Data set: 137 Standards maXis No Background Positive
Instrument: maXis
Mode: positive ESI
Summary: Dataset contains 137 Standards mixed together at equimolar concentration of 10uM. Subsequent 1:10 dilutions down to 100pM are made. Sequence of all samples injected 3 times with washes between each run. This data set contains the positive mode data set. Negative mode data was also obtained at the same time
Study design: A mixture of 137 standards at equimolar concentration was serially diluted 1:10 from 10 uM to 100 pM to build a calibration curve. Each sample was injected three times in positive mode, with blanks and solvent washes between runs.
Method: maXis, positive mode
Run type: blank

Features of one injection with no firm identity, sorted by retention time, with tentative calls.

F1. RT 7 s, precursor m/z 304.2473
strong (>30%): 111.1161 [C8H15+]
medium (5-30%): 84.9598 101.0590 [C5H9O2+] 112.1198 118.9981 121.0126 121.0956 129.1262 [C8H17O+] 135.0825 137.0128 150.9623 153.0023 153.1219 155.0184 166.9195 166.9504 171.0139 180.9324 181.8963 182.9435 183.1156 187.0316 187.1116 187.8562 204.0514 215.0899 217.8656 221.0993 221.1555 221.8300 226.8902 226.9429 248.9013 270.1259 278.9034 288.8034
Call: Tentative composition C16H34NO4+.
Ranked candidates for C16H30O4 [M+NH4]+: 2,2,4-Trimethyl-1,3-pentadienol diisobutyrate, CC(C)C(=O)OCC(C)(C)C(OC(=O)C(C)C)C(C)C (30%); 2,4,4-trimethylpentane-1,3-diyl bis(2-methylpropanoate), CC(C)C(=O)OCC(C)C(OC(=O)C(C)C)C(C)(C)C (6%); something else (64%)

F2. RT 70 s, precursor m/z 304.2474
strong (>30%): 111.1172 [C8H15+]
medium (5-30%): 89.0615 98.0009 110.1082 112.1236 113.0564 113.9799 121.0147 123.0769 135.1126 139.0225 140.9607 153.0040 155.0179 169.0220 171.0142 177.0442 177.1262 189.0407 190.0205 199.1717 201.8934 202.8747 215.0813 216.9863 218.8792 219.1381 221.8983 225.7915 231.8750 234.8419 240.8694 241.8824 263.9119 267.9674 290.1666
Call: Tentative composition C16H34NO4+.
Ranked candidates for C16H30O4 [M+NH4]+: 2,2,4-Trimethyl-1,3-pentadienol diisobutyrate, CC(C)C(=O)OCC(C)(C)C(OC(=O)C(C)C)C(C)C (30%); something else (70%)

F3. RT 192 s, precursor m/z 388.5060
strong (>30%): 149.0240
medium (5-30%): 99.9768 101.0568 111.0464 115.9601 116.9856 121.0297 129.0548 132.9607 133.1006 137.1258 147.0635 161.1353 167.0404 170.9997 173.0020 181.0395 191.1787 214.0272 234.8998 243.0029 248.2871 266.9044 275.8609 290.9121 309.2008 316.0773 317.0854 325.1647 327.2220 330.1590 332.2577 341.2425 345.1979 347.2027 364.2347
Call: Small ions: 133.1006 C10H13+, 129.0548 C6H9O3+.

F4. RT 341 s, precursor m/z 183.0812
strong (>30%): 105.0336 [C7H5O+ loss of C6H6]
medium (5-30%): 77.0389 [C6H5+] 106.0366 113.9636
weak (<5%): 72.0323 78.0407 83.0432 93.0103 95.0498 96.0564 97.9689 100.9400 101.9403 104.0668 104.9121 106.0565 114.9540 115.9794 116.9713 117.9790 118.0654 118.9446 123.0329 128.0645 128.9476 130.9654 131.9723 143.9217 147.0348 148.0456 151.9631 154.9601 156.0360 165.0719 172.9106 183.0808 [C13H11O+ (precursor)]
Call: [M+H]+ of C13H10O; best candidate, uncertain: Benzophenone, O=C(c1ccccc1)c1ccccc1. A better scan would help confirm this.
Ranked candidates for C13H10O [M+H]+: Benzophenone, O=C(c1ccccc1)c1ccccc1 (54%); Carlina oxide, C(#Cc1ccco1)Cc1ccccc1 (6%); 2-(3-phenylpropa-1,2-dienyl)furan, C(=Cc1ccccc1)=Cc1ccco1 (5%); something else (35%)

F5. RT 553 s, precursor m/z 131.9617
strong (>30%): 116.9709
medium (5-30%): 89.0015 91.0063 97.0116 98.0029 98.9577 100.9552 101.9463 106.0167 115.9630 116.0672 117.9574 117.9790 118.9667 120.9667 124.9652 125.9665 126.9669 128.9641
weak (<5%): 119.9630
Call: Reads as inorganic or metal-containing ion.

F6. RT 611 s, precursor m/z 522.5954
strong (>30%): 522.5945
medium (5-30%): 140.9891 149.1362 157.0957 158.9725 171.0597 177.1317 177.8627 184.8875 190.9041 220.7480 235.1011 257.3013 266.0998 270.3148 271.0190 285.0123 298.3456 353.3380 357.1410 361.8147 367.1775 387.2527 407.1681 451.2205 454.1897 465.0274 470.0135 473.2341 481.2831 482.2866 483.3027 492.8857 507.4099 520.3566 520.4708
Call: Tentative composition C36H76N+.
